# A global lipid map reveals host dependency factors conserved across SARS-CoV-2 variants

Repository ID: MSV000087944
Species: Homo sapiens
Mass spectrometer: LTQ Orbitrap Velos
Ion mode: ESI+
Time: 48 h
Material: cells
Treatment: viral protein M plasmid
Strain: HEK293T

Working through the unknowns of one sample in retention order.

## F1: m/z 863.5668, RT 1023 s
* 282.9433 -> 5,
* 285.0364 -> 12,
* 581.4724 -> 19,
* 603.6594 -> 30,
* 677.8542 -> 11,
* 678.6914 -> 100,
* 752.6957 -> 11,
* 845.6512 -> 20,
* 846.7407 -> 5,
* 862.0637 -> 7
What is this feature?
Ion formula probably C45H84O13P+. Another ion of the same compound would help confirm this. Much of the strong signal is not assigned to this ion.

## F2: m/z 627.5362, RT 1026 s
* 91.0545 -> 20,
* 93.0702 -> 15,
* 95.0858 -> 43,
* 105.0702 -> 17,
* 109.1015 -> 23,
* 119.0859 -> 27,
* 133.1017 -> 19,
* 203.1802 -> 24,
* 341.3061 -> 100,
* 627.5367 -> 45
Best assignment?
Ion formula probably C41H71O4+.
Annotated peaks: 91.0545 = C7H7+ | 93.0702 = C7H9+ | 95.0858 = C7H11+ | 105.0702 = C8H9+ | 109.1015 = C8H13+ | 119.0859 = C9H11+ | 133.1017 = C10H13+ | 203.1802 = C15H23+ | 341.3061 = C21H41O3+ | 627.5367 = precursor

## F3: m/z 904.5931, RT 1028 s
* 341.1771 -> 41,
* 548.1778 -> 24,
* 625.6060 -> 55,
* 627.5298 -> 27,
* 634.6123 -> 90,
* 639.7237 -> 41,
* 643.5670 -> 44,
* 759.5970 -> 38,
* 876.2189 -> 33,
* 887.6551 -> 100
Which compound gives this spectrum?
Ion formula probably C47H87NO13P+.

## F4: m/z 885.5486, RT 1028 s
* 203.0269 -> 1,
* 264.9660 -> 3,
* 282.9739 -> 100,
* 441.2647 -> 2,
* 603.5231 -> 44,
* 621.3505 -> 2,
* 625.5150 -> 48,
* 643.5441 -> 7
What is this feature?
Likely formula C45H83O13P ([M+Na]+, ion C45H83NaO13P+). A better scan would help confirm this. (p = 0.76).
Annotated peaks: 603.5231 = C35H71O7+

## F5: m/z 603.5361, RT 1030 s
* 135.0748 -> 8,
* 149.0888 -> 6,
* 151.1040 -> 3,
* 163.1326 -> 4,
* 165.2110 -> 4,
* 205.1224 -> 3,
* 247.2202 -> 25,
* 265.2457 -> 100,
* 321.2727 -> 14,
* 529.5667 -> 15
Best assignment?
The ion is C39H71O4+. A better scan would help confirm this. Much of the strong signal is not assigned to this ion.

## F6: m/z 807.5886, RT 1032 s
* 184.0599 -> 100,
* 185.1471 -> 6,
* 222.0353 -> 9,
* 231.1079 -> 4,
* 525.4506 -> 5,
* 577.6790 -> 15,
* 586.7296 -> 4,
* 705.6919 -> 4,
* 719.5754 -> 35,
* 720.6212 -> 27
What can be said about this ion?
Ion formula probably C42H84N2O10P+. A better scan would help confirm this.

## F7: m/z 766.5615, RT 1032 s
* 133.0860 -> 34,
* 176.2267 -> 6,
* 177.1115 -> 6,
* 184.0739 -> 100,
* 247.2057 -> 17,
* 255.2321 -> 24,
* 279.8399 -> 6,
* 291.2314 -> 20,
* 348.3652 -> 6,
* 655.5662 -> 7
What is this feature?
Ion formula probably C40H81NO10P+. A better scan would help confirm this. (p = 0.73).
Annotated peaks: 184.0739 = C5H15NO4P+ | 247.2057 = C17H27O+ | 255.2321 = C16H31O2+

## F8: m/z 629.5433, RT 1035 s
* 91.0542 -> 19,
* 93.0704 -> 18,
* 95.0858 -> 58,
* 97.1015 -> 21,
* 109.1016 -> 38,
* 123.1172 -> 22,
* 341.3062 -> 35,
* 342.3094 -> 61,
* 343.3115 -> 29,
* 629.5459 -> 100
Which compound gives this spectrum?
By mass alone: 123.1172 C9H15+, 109.1016 C8H13+, 97.1015 C7H13+, 95.0858 C7H11+, 93.0704 C7H9+, 91.0542 C7H7+.

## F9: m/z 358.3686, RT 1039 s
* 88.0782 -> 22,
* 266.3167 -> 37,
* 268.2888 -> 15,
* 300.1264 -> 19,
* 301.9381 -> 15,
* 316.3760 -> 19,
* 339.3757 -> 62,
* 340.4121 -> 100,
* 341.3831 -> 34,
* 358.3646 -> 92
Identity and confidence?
The ion is C22H48NO2+. A better scan would help confirm this.

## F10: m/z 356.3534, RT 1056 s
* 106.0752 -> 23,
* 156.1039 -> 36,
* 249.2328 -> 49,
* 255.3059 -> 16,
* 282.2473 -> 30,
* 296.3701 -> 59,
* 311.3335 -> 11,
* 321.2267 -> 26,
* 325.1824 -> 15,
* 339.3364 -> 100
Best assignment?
The ion is C22H46NO2+. Much of the strong signal is not assigned to this ion.

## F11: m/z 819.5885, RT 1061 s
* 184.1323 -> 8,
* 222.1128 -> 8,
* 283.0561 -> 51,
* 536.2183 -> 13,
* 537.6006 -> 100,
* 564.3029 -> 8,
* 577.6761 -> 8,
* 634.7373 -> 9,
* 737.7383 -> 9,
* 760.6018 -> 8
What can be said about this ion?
The ion is C43H84N2O10P+. Another ion of the same compound would help confirm this.

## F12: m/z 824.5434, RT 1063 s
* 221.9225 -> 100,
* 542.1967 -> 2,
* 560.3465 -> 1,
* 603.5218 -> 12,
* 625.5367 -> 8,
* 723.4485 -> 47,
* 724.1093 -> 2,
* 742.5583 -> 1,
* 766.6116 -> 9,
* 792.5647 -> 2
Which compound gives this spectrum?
The ion is C43H80NNaO10P+. A better scan would help confirm this. Much of the strong signal is not assigned to this ion.

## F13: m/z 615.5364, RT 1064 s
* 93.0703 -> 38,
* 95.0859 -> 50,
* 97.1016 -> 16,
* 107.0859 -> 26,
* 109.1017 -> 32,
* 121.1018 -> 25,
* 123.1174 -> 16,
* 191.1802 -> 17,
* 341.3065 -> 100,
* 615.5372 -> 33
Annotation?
Ion formula probably C40H71O4+. Likely class: Glycerolipids. (p = 0.87).
Annotated peaks: 93.0703 = C7H9+ | 95.0859 = C7H11+ | 97.1016 = C7H13+ | 107.0859 = C8H11+ | 109.1017 = C8H13+ | 121.1018 = C9H13+ | 123.1174 = C9H15+ | 191.1802 = C14H23+ | 341.3065 = C21H41O3+ | 615.5372 = precursor

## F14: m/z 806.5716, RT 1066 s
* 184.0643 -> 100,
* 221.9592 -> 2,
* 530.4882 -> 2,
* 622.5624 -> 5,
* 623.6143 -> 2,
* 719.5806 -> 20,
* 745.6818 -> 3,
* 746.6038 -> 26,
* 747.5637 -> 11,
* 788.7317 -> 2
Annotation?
Ion formula probably C46H81NO8P+. A better scan would help confirm this.

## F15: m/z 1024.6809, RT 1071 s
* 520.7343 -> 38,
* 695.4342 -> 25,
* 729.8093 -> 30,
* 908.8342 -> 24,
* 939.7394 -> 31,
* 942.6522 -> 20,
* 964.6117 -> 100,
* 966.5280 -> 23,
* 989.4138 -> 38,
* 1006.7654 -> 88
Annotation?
Ion formula probably C52H98NO18+. A better scan would help confirm this.

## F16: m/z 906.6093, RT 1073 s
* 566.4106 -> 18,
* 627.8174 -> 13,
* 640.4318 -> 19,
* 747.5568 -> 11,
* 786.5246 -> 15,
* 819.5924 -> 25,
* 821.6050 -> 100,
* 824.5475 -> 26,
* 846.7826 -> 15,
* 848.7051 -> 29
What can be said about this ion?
Ion formula probably C47H89NO13P+. (p = 0.58).
Annotated peaks: 566.4106 = C33H59O5P+• | 747.5568 = C41H80O9P+ | 821.6050 = C47H83NO10+• | 824.5475 = C45H79NO10P+ loss of C2H10O3

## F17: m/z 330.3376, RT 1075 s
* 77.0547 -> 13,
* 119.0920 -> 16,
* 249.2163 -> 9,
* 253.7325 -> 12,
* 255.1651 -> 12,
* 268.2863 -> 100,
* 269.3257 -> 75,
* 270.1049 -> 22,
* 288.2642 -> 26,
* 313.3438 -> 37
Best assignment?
Ion formula probably C20H44NO2+. Much of the strong signal is not assigned to this ion.

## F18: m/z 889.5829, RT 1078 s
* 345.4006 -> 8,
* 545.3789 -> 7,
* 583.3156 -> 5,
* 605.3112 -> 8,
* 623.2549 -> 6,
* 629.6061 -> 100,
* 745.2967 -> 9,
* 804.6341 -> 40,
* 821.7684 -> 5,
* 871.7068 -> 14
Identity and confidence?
Ion formula probably C47H86O13P+. A better scan would help confirm this.

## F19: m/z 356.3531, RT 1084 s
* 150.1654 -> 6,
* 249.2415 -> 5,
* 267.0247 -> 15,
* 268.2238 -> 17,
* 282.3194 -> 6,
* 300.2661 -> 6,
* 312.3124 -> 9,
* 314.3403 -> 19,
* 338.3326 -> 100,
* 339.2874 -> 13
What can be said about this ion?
Ion formula probably C22H46NO2+. Much of the strong signal is not assigned to this ion.

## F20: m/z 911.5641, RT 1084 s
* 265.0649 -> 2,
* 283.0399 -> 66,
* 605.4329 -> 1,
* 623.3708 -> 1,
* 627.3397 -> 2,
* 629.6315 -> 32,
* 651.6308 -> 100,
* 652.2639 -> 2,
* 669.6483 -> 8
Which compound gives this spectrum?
Likely formula C47H85O13P ([M+Na]+, ion C47H85NaO13P+). A better scan would help confirm this. (p = 0.76).
Annotated peaks: 651.6308 = C42H83O4+

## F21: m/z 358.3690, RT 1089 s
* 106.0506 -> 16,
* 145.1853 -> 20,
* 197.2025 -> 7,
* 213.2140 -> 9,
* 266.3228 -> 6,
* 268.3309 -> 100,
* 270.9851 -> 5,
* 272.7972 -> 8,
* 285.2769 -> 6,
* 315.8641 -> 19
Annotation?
Ion formula probably C22H48NO2+.

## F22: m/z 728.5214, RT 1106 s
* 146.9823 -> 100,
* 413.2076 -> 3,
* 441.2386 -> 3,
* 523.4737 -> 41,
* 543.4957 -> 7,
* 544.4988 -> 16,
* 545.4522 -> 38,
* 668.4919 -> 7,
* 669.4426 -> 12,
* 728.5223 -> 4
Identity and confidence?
Likely formula C38H76NO8P ([M+Na]+, ion C38H76NNaO8P+). Likely class: Glycerophospholipids. (p = 0.89).
Annotated peaks: 146.9823 = C2H5NaO4P+ | 523.4737 = C33H63O4+ | 728.5223 = precursor

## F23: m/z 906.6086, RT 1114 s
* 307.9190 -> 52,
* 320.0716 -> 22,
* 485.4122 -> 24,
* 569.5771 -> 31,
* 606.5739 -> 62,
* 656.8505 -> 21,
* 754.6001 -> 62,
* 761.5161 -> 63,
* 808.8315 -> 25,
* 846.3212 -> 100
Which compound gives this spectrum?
Ion formula probably C47H89NO13P+. Another ion of the same compound would help confirm this.

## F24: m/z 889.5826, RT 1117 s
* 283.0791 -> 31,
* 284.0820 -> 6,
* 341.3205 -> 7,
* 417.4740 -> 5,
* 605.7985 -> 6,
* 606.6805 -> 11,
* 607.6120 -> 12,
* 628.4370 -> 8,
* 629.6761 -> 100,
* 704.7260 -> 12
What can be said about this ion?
Ion formula probably C47H86O13P+. A better scan would help confirm this. Much of the strong signal is not assigned to this ion.

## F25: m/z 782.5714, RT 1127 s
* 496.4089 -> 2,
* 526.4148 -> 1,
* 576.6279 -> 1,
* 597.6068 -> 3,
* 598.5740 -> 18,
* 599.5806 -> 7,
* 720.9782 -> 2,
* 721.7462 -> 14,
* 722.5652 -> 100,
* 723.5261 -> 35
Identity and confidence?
Ion formula probably C44H81NO8P+. (p = 0.54).
Annotated peaks: 722.5652 = C43H79O6P+•

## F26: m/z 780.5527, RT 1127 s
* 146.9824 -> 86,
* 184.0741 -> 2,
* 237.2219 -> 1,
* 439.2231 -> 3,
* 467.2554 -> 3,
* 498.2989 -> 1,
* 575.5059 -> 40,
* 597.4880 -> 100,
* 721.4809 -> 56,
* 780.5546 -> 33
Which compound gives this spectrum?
Likely formula C42H80NO8P ([M+Na]+, ion C42H80NNaO8P+). Likely class: Glycerophospholipids. (p = 0.83).
Annotated peaks: 146.9824 = C2H5NaO4P+ | 575.5059 = C37H67O4+ | 721.4809 = C39H71NaO8P+ loss of C3H9N | 780.5546 = precursor

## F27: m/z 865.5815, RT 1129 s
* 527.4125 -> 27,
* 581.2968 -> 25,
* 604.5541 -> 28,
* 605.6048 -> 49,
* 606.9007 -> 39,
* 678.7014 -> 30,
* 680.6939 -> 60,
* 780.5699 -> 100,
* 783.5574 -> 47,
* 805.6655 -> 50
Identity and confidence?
Ion formula probably C45H86O13P+. Another ion of the same compound would help confirm this.

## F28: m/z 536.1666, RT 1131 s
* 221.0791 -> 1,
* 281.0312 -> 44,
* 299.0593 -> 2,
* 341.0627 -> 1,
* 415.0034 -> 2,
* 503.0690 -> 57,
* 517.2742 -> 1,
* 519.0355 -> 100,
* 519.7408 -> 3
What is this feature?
Reads as siloxane background ion. A better scan would help confirm this. (p = 0.93)

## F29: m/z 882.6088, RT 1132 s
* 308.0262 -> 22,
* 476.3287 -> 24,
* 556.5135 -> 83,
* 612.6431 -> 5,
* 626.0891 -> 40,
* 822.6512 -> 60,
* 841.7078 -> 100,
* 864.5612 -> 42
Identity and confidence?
Ion formula probably C45H89NO13P+. Another ion of the same compound would help confirm this. Much of the strong signal is not assigned to this ion.

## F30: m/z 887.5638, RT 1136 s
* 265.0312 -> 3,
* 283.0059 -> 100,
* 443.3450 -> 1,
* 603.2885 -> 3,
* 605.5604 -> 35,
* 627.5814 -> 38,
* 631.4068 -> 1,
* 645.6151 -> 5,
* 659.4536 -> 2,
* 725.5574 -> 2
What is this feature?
Ion formula probably C45H85NaO13P+. A better scan would help confirm this.

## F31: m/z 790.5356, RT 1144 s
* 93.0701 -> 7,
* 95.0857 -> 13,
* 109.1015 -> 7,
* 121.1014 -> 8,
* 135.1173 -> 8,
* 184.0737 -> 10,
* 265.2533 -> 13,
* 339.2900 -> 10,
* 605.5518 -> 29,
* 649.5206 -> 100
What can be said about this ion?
By mass alone: 135.1173 C10H15+, 121.1014 C9H13+, 109.1015 C8H13+, 95.0857 C7H11+, 93.0701 C7H9+.

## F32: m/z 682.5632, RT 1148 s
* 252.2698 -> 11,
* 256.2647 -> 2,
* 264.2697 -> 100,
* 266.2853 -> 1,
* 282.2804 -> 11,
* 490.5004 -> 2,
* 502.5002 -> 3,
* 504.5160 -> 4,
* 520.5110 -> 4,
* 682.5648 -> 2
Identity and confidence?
Likely the lipid HexCer 34:1;O2 (C40H77NO8, [M+H-H2O]+). (p = 0.81).
Annotated peaks: 252.2698 = C17H34N+ | 264.2697 = C18H34N+ | 282.2804 = C18H36NO+ | 504.5160 = C34H66NO+ | 682.5648 = precursor

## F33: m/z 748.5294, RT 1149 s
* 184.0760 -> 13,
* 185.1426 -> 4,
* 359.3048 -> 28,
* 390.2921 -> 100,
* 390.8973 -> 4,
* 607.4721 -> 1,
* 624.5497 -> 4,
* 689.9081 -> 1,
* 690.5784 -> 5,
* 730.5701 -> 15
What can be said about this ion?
The ion is C43H75NO7P+. Likely class: Glycerophospholipids. A better scan would help confirm this. (p = 0.95).
Annotated peaks: 184.0760 = C12H10NO+ | 390.2921 = C28H38O+•

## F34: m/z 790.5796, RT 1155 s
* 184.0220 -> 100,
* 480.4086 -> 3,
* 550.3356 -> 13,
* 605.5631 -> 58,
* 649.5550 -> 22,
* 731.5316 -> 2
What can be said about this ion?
Ion formula probably C46H81NO7P+. A better scan would help confirm this. Much of the strong signal is not assigned to this ion.
